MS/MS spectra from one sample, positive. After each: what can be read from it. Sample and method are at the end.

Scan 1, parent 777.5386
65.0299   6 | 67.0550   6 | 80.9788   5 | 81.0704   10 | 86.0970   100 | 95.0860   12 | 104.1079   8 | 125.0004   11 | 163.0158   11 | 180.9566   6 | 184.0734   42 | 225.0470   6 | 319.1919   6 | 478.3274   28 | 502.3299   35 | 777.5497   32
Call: Small ions: 104.1079 C5H14NO+, 95.0860 C7H11+, 86.0970 C5H12N+, 81.0704 C6H9+, 67.0550 C5H7+. RT = 647 s

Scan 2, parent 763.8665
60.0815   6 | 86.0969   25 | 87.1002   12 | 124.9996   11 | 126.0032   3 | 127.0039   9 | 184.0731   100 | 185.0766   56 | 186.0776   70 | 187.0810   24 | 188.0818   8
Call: Small ions: 86.0969 C5H12N+, 60.0815 C3H10N+. RT = 648 s

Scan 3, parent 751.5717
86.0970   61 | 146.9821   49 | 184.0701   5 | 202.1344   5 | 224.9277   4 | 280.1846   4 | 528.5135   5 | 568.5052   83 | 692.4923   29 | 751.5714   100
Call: Composition C41H81N2NaO6P+; not identified further. RT = 658 s

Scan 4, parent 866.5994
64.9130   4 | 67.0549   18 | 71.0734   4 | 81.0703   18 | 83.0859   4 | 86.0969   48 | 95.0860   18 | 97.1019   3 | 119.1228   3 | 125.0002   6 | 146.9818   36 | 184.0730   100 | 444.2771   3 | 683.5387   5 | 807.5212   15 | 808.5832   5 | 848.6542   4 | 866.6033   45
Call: Best ion formula, uncertain: C50H86NNaO7P+. This ion alone may not settle the call. Estimated probability 0.57. RT = 663 s

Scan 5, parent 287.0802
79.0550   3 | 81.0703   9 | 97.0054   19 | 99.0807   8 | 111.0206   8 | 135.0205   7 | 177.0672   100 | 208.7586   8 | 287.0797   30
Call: [M+H]+ of C9H20O6P2; a weak lead is CCC1(COP(C)(=O)OC)COP(C)(=O)OC1 or something close to it. Class: Organooxygen compounds. Estimated probability 0.53. RT = 663 s.
Ranked candidates for C9H20O6P2 [M+H]+: CCC1(COP(C)(=O)OC)COP(C)(=O)OC1, p=0.46; something else, p=0.54

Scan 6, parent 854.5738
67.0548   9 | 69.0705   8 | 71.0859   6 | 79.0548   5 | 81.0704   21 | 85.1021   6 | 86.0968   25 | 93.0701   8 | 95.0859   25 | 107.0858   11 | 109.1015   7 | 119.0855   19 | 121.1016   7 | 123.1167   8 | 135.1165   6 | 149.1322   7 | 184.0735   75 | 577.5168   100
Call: Composition C43H85NO13P+; not identified further. Class: Glycerophospholipids. A better scan would help confirm this. Estimated probability 0.95. RT = 671 s

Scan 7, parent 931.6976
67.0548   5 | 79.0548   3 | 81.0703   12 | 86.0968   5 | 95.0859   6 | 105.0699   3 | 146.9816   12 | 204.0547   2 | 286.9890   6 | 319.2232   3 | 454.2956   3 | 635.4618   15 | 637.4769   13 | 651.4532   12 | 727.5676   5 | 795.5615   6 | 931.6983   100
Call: Small ions: 105.0699 C8H9+, 95.0859 C7H11+, 86.0968 C5H12N+, 81.0703 C6H9+, 79.0548 C6H7+, 67.0548 C5H7+. Often a marker: 86.0968 (leucine or isoleucine immonium); isomers are possible. RT = 686 s

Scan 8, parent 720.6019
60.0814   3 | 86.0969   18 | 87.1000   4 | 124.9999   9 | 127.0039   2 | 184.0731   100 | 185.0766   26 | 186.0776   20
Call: Small ions: 86.0969 C5H12N+. Formula candidates: C39H83N3O6P+ (score 0.08, explains 92%). RT = 694 s

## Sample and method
Sample origin: Homo sapiens
Acquired on: Q-Exactive HF
Treatment: after mindfulness training
Time: after training
Dataset: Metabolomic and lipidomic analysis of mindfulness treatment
